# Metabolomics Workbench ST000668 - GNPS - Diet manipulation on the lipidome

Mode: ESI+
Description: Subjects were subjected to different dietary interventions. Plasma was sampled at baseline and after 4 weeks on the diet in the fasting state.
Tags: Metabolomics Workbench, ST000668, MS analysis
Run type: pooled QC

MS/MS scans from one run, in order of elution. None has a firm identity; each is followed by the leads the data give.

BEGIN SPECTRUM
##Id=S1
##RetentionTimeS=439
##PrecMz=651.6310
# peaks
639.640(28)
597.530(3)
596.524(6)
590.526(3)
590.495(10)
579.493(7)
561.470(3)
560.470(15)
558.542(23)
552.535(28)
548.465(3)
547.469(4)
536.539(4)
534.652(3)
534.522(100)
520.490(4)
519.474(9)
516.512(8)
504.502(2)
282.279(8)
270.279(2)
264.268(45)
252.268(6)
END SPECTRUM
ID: Reads as inorganic or metal-containing ion.

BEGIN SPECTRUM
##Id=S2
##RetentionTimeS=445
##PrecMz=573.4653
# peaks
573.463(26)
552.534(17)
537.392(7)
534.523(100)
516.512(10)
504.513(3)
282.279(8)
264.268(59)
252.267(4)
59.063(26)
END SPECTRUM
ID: Composition C35H66KO3+; not identified further. Another ion of the same compound would help confirm this. Much of the strong signal is not assigned to this ion.

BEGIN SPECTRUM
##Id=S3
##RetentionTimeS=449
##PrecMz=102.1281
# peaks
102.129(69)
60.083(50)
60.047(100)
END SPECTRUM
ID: Best ion formula, uncertain: C6H16N+. Much of the strong signal is not assigned to this ion.

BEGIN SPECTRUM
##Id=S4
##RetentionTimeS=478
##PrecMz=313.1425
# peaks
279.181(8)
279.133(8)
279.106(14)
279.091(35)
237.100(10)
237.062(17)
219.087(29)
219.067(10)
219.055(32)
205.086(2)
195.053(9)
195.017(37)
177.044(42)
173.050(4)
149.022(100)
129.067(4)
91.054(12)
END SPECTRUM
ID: Likely Benzyl butyl phthalate, CCCCOC(=O)c1ccccc1C(=O)OCc1ccccc1 or a close isomer (C19H20O4, [M+H]+). Much of the strong signal is not assigned to this ion.

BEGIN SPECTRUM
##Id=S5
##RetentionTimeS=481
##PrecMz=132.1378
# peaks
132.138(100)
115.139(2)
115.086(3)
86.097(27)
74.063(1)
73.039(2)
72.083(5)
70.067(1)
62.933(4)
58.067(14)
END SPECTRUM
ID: Composition C7H18NO+; not identified further. A better scan would help confirm this.
Assigned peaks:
132.138: C7H18NO+ precursor
86.097: C5H12N+ loss of C2H6O

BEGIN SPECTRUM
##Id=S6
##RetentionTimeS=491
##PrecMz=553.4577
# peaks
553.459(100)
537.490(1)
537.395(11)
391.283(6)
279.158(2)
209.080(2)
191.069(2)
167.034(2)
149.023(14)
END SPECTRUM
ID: Composition C35H62NaO3+; not identified further. Another ion of the same compound would help confirm this.

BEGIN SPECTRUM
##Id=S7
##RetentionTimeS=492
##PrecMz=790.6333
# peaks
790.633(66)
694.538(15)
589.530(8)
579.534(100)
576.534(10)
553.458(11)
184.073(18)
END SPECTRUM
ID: Best ion formula, uncertain: C51H84NO5+.
Assigned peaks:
790.633: C51H84NO5+ precursor
694.538: C44H72NO5+ loss of C7H12
589.530: C42H69O+
579.534: C37H71O4+
576.534: C37H70NO3+
553.458: C37H61O3+

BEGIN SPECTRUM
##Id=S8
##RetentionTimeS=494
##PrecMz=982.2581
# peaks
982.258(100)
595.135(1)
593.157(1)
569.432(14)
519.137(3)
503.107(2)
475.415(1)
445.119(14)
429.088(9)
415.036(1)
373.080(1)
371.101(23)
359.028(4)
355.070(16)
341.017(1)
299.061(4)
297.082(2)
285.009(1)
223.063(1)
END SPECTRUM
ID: Reads as siloxane background ion.

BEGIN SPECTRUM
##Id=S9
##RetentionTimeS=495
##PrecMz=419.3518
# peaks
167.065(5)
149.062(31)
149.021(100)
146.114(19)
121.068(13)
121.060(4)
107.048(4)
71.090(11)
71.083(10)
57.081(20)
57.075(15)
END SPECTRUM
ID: Likely formula C27H46O3 ([M+H]+, ion C27H47O3+). Much of the strong signal is not assigned to this ion.

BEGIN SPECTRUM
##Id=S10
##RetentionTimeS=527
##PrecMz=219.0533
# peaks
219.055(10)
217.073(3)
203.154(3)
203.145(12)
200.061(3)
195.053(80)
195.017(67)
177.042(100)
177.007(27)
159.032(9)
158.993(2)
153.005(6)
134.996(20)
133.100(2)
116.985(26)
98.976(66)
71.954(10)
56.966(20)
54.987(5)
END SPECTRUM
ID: Mass differences fit C2H2O to 177.042, C3H6 to 177.007.

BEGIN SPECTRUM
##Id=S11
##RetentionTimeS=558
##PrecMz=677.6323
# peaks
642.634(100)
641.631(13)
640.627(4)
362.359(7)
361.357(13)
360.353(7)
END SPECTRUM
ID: Reads as inorganic or metal-containing ion.

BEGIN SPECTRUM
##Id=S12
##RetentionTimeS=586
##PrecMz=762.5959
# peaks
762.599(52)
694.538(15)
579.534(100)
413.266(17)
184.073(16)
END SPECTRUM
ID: Likely the lipid PC 34:0 (C42H84NO8P, [M+H]+). A better scan would help confirm this.
Assigned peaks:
762.599: C42H85NO8P+ precursor
694.538: C37H77NO8P+ loss of C5H8
579.534: C37H71O4+
184.073: C5H15NO4P+

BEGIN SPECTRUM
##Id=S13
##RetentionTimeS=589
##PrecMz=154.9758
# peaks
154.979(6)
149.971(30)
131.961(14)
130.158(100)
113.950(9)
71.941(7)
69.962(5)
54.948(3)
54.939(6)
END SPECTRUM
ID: Reads as inorganic or metal-containing ion. A better scan would help confirm this.

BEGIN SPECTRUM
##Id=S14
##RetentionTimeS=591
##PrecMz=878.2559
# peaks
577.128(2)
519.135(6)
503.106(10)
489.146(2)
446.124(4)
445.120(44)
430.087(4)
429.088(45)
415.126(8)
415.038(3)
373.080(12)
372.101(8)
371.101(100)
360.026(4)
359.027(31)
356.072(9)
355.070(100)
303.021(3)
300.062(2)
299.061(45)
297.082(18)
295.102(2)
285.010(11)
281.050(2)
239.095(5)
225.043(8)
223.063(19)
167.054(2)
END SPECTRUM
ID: Reads as siloxane background ion.

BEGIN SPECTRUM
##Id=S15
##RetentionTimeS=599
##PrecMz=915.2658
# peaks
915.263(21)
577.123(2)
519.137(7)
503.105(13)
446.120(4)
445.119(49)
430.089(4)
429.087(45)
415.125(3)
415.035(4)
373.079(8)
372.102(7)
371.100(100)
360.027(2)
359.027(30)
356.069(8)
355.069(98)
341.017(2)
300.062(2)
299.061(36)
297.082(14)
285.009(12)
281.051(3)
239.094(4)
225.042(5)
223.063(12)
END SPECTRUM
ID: Reads as siloxane background ion.

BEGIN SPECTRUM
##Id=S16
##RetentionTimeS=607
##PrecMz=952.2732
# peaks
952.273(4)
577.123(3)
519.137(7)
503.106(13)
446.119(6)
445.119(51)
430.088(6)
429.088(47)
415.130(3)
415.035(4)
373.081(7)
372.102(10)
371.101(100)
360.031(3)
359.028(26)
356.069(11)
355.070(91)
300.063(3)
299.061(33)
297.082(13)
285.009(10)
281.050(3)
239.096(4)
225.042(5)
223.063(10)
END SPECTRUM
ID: Reads as siloxane background ion.

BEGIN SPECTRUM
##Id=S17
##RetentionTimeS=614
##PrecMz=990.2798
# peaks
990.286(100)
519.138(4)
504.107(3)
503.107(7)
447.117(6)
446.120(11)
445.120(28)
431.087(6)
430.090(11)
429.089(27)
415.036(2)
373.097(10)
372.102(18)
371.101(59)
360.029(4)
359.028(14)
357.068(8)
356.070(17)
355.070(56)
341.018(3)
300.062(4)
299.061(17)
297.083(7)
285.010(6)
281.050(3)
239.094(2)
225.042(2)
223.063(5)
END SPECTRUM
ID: Reads as siloxane background ion.

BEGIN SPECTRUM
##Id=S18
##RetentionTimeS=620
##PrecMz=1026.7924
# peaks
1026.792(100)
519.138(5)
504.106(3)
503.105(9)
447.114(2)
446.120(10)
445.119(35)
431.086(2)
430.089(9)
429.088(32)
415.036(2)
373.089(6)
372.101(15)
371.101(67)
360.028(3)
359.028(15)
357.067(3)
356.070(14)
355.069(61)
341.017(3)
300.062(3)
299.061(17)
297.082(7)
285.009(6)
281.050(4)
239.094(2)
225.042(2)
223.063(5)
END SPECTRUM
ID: Reads as siloxane background ion.

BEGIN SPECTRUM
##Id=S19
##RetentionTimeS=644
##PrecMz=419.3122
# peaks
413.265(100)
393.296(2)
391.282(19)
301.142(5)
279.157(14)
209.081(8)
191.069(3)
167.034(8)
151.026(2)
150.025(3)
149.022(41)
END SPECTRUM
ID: Composition C26H43O4+; not identified further. Much of the strong signal is not assigned to this ion.
